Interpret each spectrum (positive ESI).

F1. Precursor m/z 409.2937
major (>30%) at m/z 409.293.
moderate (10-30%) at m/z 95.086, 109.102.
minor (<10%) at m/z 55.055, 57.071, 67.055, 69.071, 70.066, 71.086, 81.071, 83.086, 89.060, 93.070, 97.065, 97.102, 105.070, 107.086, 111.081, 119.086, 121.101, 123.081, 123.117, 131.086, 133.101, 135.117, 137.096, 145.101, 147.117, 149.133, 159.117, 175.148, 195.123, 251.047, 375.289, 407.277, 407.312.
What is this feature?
By mass alone: 159.117 C12H15+, 149.133 C11H17+, 147.117 C11H15+, 145.101 C11H13+, 135.117 C10H15+, 133.101 C10H13+, 131.086 C10H11+, 123.117 C9H15+, 121.101 C9H13+, 119.086 C9H11+, 109.102 C8H13+, 107.086 C8H11+, 105.070 C8H9+, 97.102 C7H13+, 97.065 C6H9O+, 95.086 C7H11+, 93.070 C7H9+, 89.060 C4H9O2+, 83.086 C6H11+, 81.071 C6H9+, 71.086 C5H11+, 70.066 C4H8N+, 69.071 C5H9+, 67.055 C5H7+, 57.071 C4H9+, 55.055 C4H7+. Commonly read as 89.060 (polyethylene glycol unit), 70.066 (proline immonium), though other structures fit. No confident formula. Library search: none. Elutes at 11.6 min.

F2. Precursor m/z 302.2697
major (>30%) at m/z 69.071 [C5H9+], 81.070 [C6H9+], 83.086 [C6H11+], 95.086 [C7H11+], 97.102 [C7H13+], 107.086 [C8H11+], 109.102 [C8H13+], 119.086 [C9H11+], 121.101 [C9H13+], 123.117 [C9H15+], 133.101 [C10H13+], 135.117 [C10H15+], 147.117 [C11H15+], 161.132 [C12H17+], 163.112 [C11H15O+], 191.180 [C14H23+], 217.195 [C16H25+ (CH11NO3 lost)], 235.206 [C16H27O+ (CH9NO2 lost)], 253.216 [C16H29O2+ (CH7NO lost)], 275.237, 285.221, 287.222.
moderate (10-30%) at m/z 57.071 [C4H9+], 62.061 [C2H8NO+], 67.055 [C5H7+], 93.070 [C7H9+], 131.085 [C10H11+], 137.096 [C9H13O+], 145.101 [C11H13+], 159.117 [C12H15+], 173.132, 201.164, 207.211 [C15H27+ (C2H9NO3 lost)], 209.190 [C14H25O+ (C3H11NO2 lost)], 215.128, 300.268.
What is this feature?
Ion formula probably C17H36NO3+. Elutes at 11.3 min.

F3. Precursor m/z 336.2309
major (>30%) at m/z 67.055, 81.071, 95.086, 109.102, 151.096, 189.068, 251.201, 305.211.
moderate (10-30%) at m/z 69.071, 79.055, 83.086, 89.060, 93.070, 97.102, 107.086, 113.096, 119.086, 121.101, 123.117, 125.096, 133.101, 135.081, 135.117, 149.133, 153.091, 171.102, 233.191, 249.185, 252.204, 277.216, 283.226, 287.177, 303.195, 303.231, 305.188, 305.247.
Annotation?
Neutral losses: CH5N to 305.188. By mass alone: 149.133 C11H17+, 135.117 C10H15+, 133.101 C10H13+, 123.117 C9H15+, 121.101 C9H13+, 119.086 C9H11+, 109.102 C8H13+, 107.086 C8H11+, 97.102 C7H13+, 95.086 C7H11+, 93.070 C7H9+, 89.060 C4H9O2+, 83.086 C6H11+, 81.071 C6H9+, 79.055 C6H7+, 69.071 C5H9+, 67.055 C5H7+. Commonly read as 89.060 (polyethylene glycol unit), though other structures fit. No confident formula. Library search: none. Elutes at 11.1 min.

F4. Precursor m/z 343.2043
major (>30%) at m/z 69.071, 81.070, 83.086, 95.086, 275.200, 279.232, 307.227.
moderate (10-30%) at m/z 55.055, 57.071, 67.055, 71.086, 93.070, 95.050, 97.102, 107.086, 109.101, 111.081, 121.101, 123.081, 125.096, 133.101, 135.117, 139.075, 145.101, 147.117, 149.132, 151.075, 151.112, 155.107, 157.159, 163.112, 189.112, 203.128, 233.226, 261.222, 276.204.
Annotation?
Neutral losses: HCl to 307.227. By mass alone: 149.132 C11H17+, 147.117 C11H15+, 145.101 C11H13+, 135.117 C10H15+, 133.101 C10H13+, 121.101 C9H13+, 111.081 C7H11O+, 109.101 C8H13+, 107.086 C8H11+, 97.102 C7H13+, 95.086 C7H11+, 95.050 C6H7O+, 93.070 C7H9+, 83.086 C6H11+, 81.070 C6H9+, 71.086 C5H11+, 69.071 C5H9+, 67.055 C5H7+, 57.071 C4H9+, 55.055 C4H7+. Tentative formulas, best first: C18H32O4P+ (score 0.19, explains 94%). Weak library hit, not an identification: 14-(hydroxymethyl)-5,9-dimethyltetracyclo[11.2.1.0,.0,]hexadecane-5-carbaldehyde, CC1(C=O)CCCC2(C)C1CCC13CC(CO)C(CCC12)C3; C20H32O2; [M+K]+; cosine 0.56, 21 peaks. Elutes at 11.4 min.

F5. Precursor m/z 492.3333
major (>30%) at m/z 288.232 [C19H30NO+], 348.253 [C21H34NO3+].
moderate (10-30%) at m/z 134.060 [C8H8NO+], 349.257, 432.311 [C26H42NO4+ (C2H4O2 lost)].
minor (<10%) at m/z 57.071 [C4H9+], 69.071 [C5H9+], 81.070 [C6H9+], 83.086, 85.065 [C5H9O+], 95.086 [C7H11+], 109.102 [C8H13+], 121.102, 135.117, 192.066, 238.144, 281.247 [C18H33O2+], 289.235, 320.258 [C20H34NO2+], 372.290 [C24H38NO2+], 433.314, 492.337 [C28H46NO6+ (precursor)].
Best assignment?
Ion formula probably C28H46NO6+. Elutes at 11.5 min.

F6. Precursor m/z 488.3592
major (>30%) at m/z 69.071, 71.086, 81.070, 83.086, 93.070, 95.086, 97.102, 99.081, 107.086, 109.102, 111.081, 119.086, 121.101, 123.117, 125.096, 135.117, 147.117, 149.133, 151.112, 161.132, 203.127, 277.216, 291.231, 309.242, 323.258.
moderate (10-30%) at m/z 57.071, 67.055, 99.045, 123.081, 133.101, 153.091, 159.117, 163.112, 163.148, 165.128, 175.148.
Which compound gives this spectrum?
By mass alone: 163.148 C12H19+, 161.132 C12H17+, 159.117 C12H15+, 149.133 C11H17+, 147.117 C11H15+, 135.117 C10H15+, 133.101 C10H13+, 123.117 C9H15+, 123.081 C8H11O+, 121.101 C9H13+, 119.086 C9H11+, 111.081 C7H11O+, 109.102 C8H13+, 107.086 C8H11+, 99.081 C6H11O+, 99.045 C5H7O2+, 97.102 C7H13+, 95.086 C7H11+, 93.070 C7H9+, 83.086 C6H11+, 81.070 C6H9+, 71.086 C5H11+, 69.071 C5H9+, 67.055 C5H7+, 57.071 C4H9+. No confident formula. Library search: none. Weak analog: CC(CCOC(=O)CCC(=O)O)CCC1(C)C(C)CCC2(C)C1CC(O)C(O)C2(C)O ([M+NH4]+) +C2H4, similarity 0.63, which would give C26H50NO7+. Elutes at 11.4 min.

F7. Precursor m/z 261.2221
major (>30%) at m/z 261.221 [C18H29O+ (precursor)].
moderate (10-30%) at m/z 81.070 [C6H9+], 93.070 [C7H9+], 95.086 [C7H11+], 107.086 [C8H11+], 109.102 [C8H13+], 121.101 [C9H13+], 133.101 [C10H13+], 135.117 [C10H15+], 147.117 [C11H15+], 243.211 [C18H27+ (H2O lost)], 245.226, 259.206.
minor (<10%) at m/z 57.071 [C4H9+], 67.055 [C5H7+], 69.071 [C5H9+], 79.055 [C6H7+], 83.086 [C6H11+], 91.055 [C7H7+], 97.102 [C7H13+], 105.070 [C8H9+], 119.086 [C9H11+], 123.117 [C9H15+], 131.086 [C10H11+], 137.133 [C10H17+], 145.101 [C11H13+], 149.096 [C10H13O+], 149.133 [C11H17+], 159.117 [C12H15+], 161.133 [C12H17+], 163.148 [C12H19+ (C6H10O lost)], 173.133 [C13H17+ (C5H12O lost)], 175.148 [C13H19+ (C5H10O lost)], 177.127 [C12H17O+ (C6H12 lost)], 187.148 [C14H19+ (C4H10O lost)], 189.164 [C14H21+ (C4H8O lost)].
Annotation?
The ion is C18H29O+. Elutes at 11.4 min.

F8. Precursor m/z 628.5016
major (>30%) at m/z 89.060 [C4H9O2+], 133.086 [C6H13O3+], 415.254 [C18H39O10+].
moderate (10-30%) at m/z 177.112 [C8H17O4+].
minor (<10%) at m/z 57.071, 81.071, 87.045 [C4H7O2+], 90.064, 95.086, 109.102, 134.089, 221.138 [C10H21O5+], 327.201, 371.226, 416.257.
What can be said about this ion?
Tentatively CCCCCCCCCCCCCCOCCOCCOCCOCCOCCOCCOCCOCCOCCO or a related isomer (C32H66O10, [M+NH4]+). Elutes at 11.6 min.
Structure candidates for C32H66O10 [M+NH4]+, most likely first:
- CCCCCCCCCCCCCCOCCOCCOCCOCCOCCOCCOCCOCCOCCO: 63%
- other: 37%

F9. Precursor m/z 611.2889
major (>30%) at m/z 567.297 [C34H39N4O4+ (CO2 lost)], 568.300, 611.286 [C35H39N4O6+ (precursor)].
moderate (10-30%) at m/z 503.245, 535.271 [C33H35N4O3+ (C2H4O3 lost)], 609.390.
minor (<10%) at m/z 55.055, 69.071 [C5H9+], 81.070 [C6H9+], 83.086 [C6H11+], 93.070 [C7H9+], 95.086 [C7H11+], 107.086 [C8H11+], 109.102 [C8H13+], 119.086 [C9H11+], 121.101 [C9H13+], 123.117 [C9H15+], 133.101 [C10H13+], 135.117 [C10H15+], 355.071 [C21H11N2O4+], 421.238, 451.214, 465.229 [C29H29N4O2+], 479.244, 480.250 [C27H34N3O5+], 491.208 [C30H27N4O3+], 502.234 [C29H32N3O5+], 504.247, 536.275, 538.258 [C34H36NO5+ (CH3N3O lost)], 565.282 [C34H37N4O4+ (CH2O2 lost)], 566.286, 569.304, 579.260 [C34H35N4O5+ (CH4O lost)], 593.276 [C35H37N4O5+ (H2O lost)], 609.273.
Best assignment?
C35H39N4O6+; most likely C35H38N4O6 as [M+H]+. No structure assigned. Elutes at 11.6 min.
Structure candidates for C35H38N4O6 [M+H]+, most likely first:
- CCC1c2cc3[nH]c4c(c3C)C(=O)C(C(=O)O)c4c3nc(cc4[nH]c(cc(n2)C1C)c(C(C)=O)c4C)C(C)C3CCC(=O)OC: 23%
- other: 77%

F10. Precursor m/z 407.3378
major (>30%) at m/z 57.071 [C4H9+], 71.086 [C5H11+], 89.060, 133.086, 149.023, 215.128 [C11H19O4+].
moderate (10-30%) at m/z 69.071 [C5H9+], 81.070 [C6H9+], 83.086 [C6H11+], 85.102 [C6H13+], 95.086 [C7H11+], 109.102 [C8H13+], 111.117 [C8H15+], 121.101 [C9H13+], 239.149 [C10H23O6+], 245.138.
minor (<10%) at m/z 55.055 [C4H7+], 67.055 [C5H7+], 93.070 [C7H9+], 97.102 [C7H13+], 107.086 [C8H11+], 111.081 [C7H11O+], 119.086 [C9H11+], 123.081 [C8H11O+], 123.117 [C9H15+], 129.128 [C8H17O+], 133.101 [C10H13+], 135.117 [C10H15+], 139.075 [C8H11O2+], 150.027, 161.132 [C12H17+], 167.034, 177.112, 216.132, 263.237, 407.339 [C22H47O6+ (precursor)].
What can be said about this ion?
Tentatively Laureth-5, CCCCCCCCCCCCOCCOCCOCCOCCOCCO or a related isomer (C22H46O6, [M+H]+). Elutes at 11.2 min.
Structure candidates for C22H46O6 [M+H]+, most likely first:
- Laureth-5, CCCCCCCCCCCCOCCOCCOCCOCCOCCO: 26%
- CCCCCCCCC(C)CCOCCOCCOCCOCCOCCO: 4%
- other: 70%

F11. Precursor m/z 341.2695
major (>30%) at m/z 90.055, 95.086 [C7H11+].
moderate (10-30%) at m/z 57.071 [C4H9+], 67.055 [C5H7+], 69.071 [C5H9+], 71.086 [C5H11+], 81.070 [C6H9+], 83.086 [C6H11+], 93.070 [C7H9+], 97.102 [C7H13+], 107.086 [C8H11+], 109.102 [C8H13+], 119.086 [C9H11+], 121.101 [C9H13+], 123.117 [C9H15+], 133.101 [C10H13+], 135.117 [C10H15+], 147.117 [C11H15+], 151.112 [C10H15O+], 277.216 [C18H29O2+ (C2H8O2 lost)], 307.226 [C19H31O3+ (CH6O lost)], 309.243 [C19H33O3+ (CH4O lost)], 341.266 [C20H37O4+ (precursor)].
minor (<10%) at m/z 55.055 [C4H7+], 79.055 [C6H7+], 85.102 [C6H13+], 97.065 [C6H9O+], 111.081 [C7H11O+], 113.096 [C7H13O+], 125.096 [C8H13O+], 149.133 [C11H17+], 161.133 [C12H17+], 165.127 [C11H17O+], 279.232 [C18H31O2+ (C2H6O2 lost)], 291.232 [C19H31O2+ (CH6O2 lost)], 308.230.
What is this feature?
The ion is C20H37O4+. Elutes at 11.3 min.

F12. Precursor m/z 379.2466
major (>30%) at m/z 195.123 [C8H19O5+], 379.246 [C20H36NaO5+ (precursor)].
moderate (10-30%) at m/z 89.060, 95.086 [C7H11+], 133.086.
minor (<10%) at m/z 57.071 [C4H9+], 67.055 [C5H7+], 69.071 [C5H9+], 71.086 [C5H11+], 81.071 [C6H9+], 83.086 [C6H11+], 93.070 [C7H9+], 97.102 [C7H13+], 105.070 [C8H9+], 107.071 [C4H11O3+], 107.086 [C8H11+], 109.102 [C8H13+], 119.086 [C9H11+], 121.101 [C9H13+], 123.081 [C8H11O+], 123.117 [C9H15+], 127.112 [C8H15O+], 133.101 [C10H13+], 135.117 [C10H15+], 147.117 [C11H15+], 151.097 [C6H15O4+], 161.132 [C12H17+], 171.117 [C13H15+], 177.112, 343.266, 345.243, 347.221 [C19H32NaO4+ (CH4O lost)], 347.257, 348.217, 377.230, 377.268.
What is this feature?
C20H36NaO5+; most likely C20H36O5 as [M+Na]+. No structure assigned. Another ion of the same compound would help confirm this. Elutes at 11.1 min.

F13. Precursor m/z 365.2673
major (>30%) at m/z 365.267 [C20H38NaO4+ (precursor)].
moderate (10-30%) at m/z 81.070 [C6H9+], 95.086 [C7H11+], 109.102 [C8H13+], 363.251.
minor (<10%) at m/z 55.055 [C4H7+], 57.071 [C4H9+], 67.055 [C5H7+], 69.071 [C5H9+], 71.086 [C5H11+], 83.086 [C6H11+], 89.060, 93.070 [C7H9+], 97.065 [C6H9O+], 97.102 [C7H13+], 105.070 [C8H9+], 107.086 [C8H11+], 109.065 [C7H9O+], 111.117 [C8H15+], 119.086 [C9H11+], 121.101 [C9H13+], 123.081 [C8H11O+], 123.117 [C9H15+], 125.096 [C8H13O+], 133.101 [C10H13+], 135.117 [C10H15+], 137.096 [C9H13O+], 137.133 [C10H17+], 147.117 [C11H15+], 149.132 [C11H17+], 151.148 [C11H19+], 159.117 [C12H15+], 161.133 [C12H17+], 165.127 [C11H17O+], 333.242 [C19H34NaO3+ (CH4O lost)], 363.290.
Best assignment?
Ion formula probably C20H38NaO4+. Elutes at 11.3 min.

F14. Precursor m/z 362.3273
major (>30%) at m/z 57.071 [C4H9+], 67.055 [C5H7+], 69.071 [C5H9+], 81.070 [C6H9+], 83.086 [C6H11+], 93.070 [C7H9+], 95.086 [C7H11+], 97.102 [C7H13+], 107.086 [C8H11+], 109.102 [C8H13+], 111.117 [C8H15+], 121.101 [C9H13+], 123.117 [C9H15+], 133.101 [C10H13+], 135.117 [C10H15+], 137.096 [C9H13O+], 245.227 [C18H29+], 263.237 [C18H31O+ (C2H13NO3 lost)], 295.263 [C19H35O2+ (CH9NO2 lost)], 327.289 [C20H39O3+ (H2O + NH3 lost)], 360.362.
moderate (10-30%) at m/z 55.055 [C4H7+], 71.086 [C5H11+], 105.070 [C8H9+], 119.086 [C9H11+], 123.081 [C8H11O+], 125.096 [C8H13O+], 147.117 [C11H15+], 149.133 [C11H17+], 151.112 [C10H15O+], 161.133 [C12H17+], 175.148 [C13H19+], 187.133 [C10H19O3+], 264.240, 279.232, 331.226.
Annotation?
C20H44NO4+; most likely C20H40O4 as [M+NH4]+. No structure assigned. Elutes at 11.4 min.

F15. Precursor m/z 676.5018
major (>30%) at m/z 60.045 [C2H6NO+], 284.295 [C18H38NO+], 460.327 [C24H46NO7+].
moderate (10-30%) at m/z 95.086 [C7H11+], 254.284 [C17H36N+], 266.284 [C18H36N+], 285.298, 326.305 [C20H40NO2+], 461.331.
minor (<10%) at m/z 67.055 [C5H7+], 69.071 [C5H9+], 70.066 [C4H8N+], 81.070 [C6H9+], 83.086 [C6H11+], 85.029 [C4H5O2+], 97.029, 97.102 [C7H13+], 102.055 [C4H8NO2+], 109.102 [C8H13+], 113.024 [C5H5O3+], 141.018 [C6H5O4+], 158.045 [C6H8NO4+], 159.029 [C6H7O5+], 176.056, 218.066, 236.077 [C8H14NO7+], 240.269 [C16H34N+], 267.287, 367.308, 424.306, 442.316 [C24H44NO6+], 500.467, 676.500 [C36H70NO10+ (precursor)].
Which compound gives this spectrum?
C36H70NO10+; most likely C36H69NO10 as [M+H]+. No structure assigned. Elutes at 11.2 min.

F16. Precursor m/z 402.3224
major (>30%) at m/z 57.071 [C4H9+], 59.061, 67.055 [C5H7+], 69.071 [C5H9+], 81.070 [C6H9+], 83.086 [C6H11+], 95.086 [C7H11+], 97.102 [C7H13+], 107.086 [C8H11+], 109.102 [C8H13+], 111.081 [C7H11O+], 119.086 [C9H11+], 121.101 [C9H13+], 123.117 [C9H15+], 133.101 [C10H13+], 135.117 [C10H15+], 137.096 [C9H13O+], 147.117 [C11H15+], 149.133 [C11H17+], 161.132 [C12H17+], 245.226, 263.237, 303.232 [C20H31O2+ (C2H13NO3 lost)], 321.242 [C20H33O3+ (C2H11NO2 lost)], 339.253 [C20H35O4+ (C2H9NO lost)], 353.269 [C21H37O4+ (CH7NO lost)], 363.250.
moderate (10-30%) at m/z 55.055 [C4H7+], 93.070 [C7H9+], 97.065 [C6H9O+], 111.117 [C8H15+], 125.096 [C8H13O+], 175.148 [C13H19+], 235.206, 253.216 [C16H29O2+], 293.247 [C19H33O2+].
Annotation?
C22H44NO5+; most likely C22H40O5 as [M+NH4]+. No structure assigned. Elutes at 11.3 min.

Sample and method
Listed for the study as a whole: Synechococcus, environmental samples
Instrument: Q Exactive HF-X
Preparation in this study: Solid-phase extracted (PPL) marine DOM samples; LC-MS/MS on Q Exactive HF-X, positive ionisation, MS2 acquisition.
Method: positive mode, MS2, Q Exactive HF-X
Study: DOM Interlab-LCMS 2021 - lab 18
